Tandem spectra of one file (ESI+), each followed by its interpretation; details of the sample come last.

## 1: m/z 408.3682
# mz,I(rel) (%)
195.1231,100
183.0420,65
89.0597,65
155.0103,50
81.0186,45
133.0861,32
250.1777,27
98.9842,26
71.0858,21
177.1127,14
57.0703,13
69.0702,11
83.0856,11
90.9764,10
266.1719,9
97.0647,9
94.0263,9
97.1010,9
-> Ion C22H50NO5+, likely [M+NH4]+ of C22H46O5; structure open. (p = 0.79). RT 409 s.
Possible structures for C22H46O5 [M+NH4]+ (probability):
2-[2-[2-(2-tetradecoxyethoxy)ethoxy]ethoxy]ethanol, CCCCCCCCCCCCCCOCCOCCOCCOCCO: 22%
CCCCCCCCCCCCC(C)OCCOCCOCCOCCO (in silico): 3%
none of these: 75%
Peaks:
195.1231 C8H19O5+
97.1010 C7H13+
97.0647 C6H9O+
83.0856 C6H11+
81.0186 CH5O4+
71.0858 C5H11+
69.0702 C5H9+
57.0703 C4H9+

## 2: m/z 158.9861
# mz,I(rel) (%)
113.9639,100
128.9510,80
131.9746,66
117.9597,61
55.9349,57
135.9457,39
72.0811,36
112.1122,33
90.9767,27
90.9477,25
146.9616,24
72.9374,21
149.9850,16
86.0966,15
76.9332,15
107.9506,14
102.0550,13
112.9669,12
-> Likely inorganic or metal-containing ion. (p = 0.80). RT 502 s.

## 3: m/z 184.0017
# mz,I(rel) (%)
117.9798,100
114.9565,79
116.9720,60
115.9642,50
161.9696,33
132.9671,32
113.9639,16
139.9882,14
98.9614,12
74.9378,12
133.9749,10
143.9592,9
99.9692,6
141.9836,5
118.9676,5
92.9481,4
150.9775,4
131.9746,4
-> Likely inorganic or metal-containing ion. (p = 0.80). RT 499 s.

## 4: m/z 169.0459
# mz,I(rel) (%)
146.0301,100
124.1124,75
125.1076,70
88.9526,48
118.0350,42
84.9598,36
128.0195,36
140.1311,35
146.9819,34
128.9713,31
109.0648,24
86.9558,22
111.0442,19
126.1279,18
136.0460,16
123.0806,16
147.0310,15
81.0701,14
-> Not annotated. RT 515 s.

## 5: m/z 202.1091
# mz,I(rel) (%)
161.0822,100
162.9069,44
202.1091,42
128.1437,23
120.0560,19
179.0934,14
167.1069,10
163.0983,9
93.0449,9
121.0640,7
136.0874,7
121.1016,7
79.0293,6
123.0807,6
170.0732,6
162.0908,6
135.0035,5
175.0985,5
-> Best ion formula, uncertain: C10H12N5+. (p = 0.52). RT 423 s.
Peaks:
202.1091 precursor
175.0985 C9H11N4+ (loss of HCN)
163.0983 C8H11N4+ (loss of C2HN)
161.0822 C8H9N4+ (loss of C2H3N)
136.0874 C7H10N3+ (loss of C3H2N2)
120.0560 C6H6N3+ (loss of C4H6N2)
93.0449 C5H5N2+
79.0293 C4H3N2+

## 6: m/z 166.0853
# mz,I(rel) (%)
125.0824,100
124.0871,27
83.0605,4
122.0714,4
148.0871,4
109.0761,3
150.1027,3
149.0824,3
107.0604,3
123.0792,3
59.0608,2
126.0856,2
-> Low-mass fragments fit 125.0824 C5H9N4+, 124.0871 C6H10N3+. RT 446 s.

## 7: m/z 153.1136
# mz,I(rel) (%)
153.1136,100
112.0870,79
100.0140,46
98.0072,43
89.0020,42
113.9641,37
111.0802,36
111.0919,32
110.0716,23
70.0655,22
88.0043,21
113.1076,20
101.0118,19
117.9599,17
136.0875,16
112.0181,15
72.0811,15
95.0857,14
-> Best ion formula, uncertain: C7H13N4+. RT 393 s.

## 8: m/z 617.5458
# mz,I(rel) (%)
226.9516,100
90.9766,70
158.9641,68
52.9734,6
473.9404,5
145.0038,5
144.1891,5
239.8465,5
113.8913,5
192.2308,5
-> Likely inorganic or metal-containing ion. (p = 0.65). RT 495 s.

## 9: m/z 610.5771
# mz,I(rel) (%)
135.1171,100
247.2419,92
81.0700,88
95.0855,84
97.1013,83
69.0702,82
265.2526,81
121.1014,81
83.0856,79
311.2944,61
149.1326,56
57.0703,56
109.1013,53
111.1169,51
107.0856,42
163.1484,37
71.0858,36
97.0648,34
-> [M+NH4]+ of C38H72O4; a weak lead is 2-[(Z)-octadec-9-enoyl]oxyethyl octadecanoate, CCCCCCCCC=CCCCCCCCC(=O)OCCOC(=O)CCCCCCCCCCCCCCCCC or something close to it. (p = 0.52). RT 454 s.
Peaks:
311.2944 C20H39O2+
265.2526 C18H33O+
247.2419 C18H31+
163.1484 C12H19+
149.1326 C11H17+
135.1171 C10H15+
121.1014 C9H13+
111.1169 C8H15+
109.1013 C8H13+
107.0856 C8H11+
97.1013 C7H13+
97.0648 C6H9O+
95.0855 C7H11+
83.0856 C6H11+
81.0700 C6H9+
71.0858 C5H11+
69.0702 C5H9+
57.0703 C4H9+

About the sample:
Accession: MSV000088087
